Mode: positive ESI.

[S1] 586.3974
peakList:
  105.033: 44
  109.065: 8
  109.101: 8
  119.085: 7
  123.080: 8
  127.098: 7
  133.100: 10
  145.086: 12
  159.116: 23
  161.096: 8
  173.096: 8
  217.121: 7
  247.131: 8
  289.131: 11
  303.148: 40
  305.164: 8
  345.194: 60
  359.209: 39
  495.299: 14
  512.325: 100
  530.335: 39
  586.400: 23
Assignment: Fragments with one fitting formula: 159.116 C12H15+, 145.086 C7H13O3+, 133.100 C10H13+, 123.080 C8H11O+, 119.085 C9H11+, 109.101 C8H13+, 109.065 C7H9O+. Formula: undetermined. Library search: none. RT 9.8 min.

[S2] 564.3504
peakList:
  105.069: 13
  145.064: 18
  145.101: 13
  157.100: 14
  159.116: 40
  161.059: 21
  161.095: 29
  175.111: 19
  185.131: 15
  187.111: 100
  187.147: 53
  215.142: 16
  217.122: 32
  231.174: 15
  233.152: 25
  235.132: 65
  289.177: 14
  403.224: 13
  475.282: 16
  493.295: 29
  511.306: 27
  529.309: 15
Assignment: Fragments with one fitting formula: 159.116 C12H15+, 157.100 C12H13+, 145.101 C11H13+, 105.069 C8H9+. Formula: undetermined. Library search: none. RT 9.8 min.

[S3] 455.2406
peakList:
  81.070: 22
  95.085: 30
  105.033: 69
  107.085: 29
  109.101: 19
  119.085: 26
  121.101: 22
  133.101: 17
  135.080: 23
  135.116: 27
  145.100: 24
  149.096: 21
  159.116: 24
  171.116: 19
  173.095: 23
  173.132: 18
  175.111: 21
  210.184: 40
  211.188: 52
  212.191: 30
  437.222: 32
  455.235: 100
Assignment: Fragments with one fitting formula: 173.132 C13H17+, 171.116 C13H15+, 159.116 C12H15+, 149.096 C10H13O+, 145.100 C11H13+, 135.116 C10H15+, 135.080 C9H11O+, 133.101 C10H13+, 121.101 C9H13+, 119.085 C9H11+, 109.101 C8H13+, 107.085 C8H11+, 95.085 C7H11+, 81.070 C6H9+. Formula: undetermined. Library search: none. RT 9.8 min.

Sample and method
Source given for the study: environmental samples
Instrument: Q Exactive
Preparation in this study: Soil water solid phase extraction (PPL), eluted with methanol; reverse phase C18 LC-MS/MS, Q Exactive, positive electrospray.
Setting: Amazon rain-forest soil
Extract: solid phase extraction (PPL), methanol
Material: soil dissolved organic matter
Method: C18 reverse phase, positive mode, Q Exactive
Dataset: Soil DOM
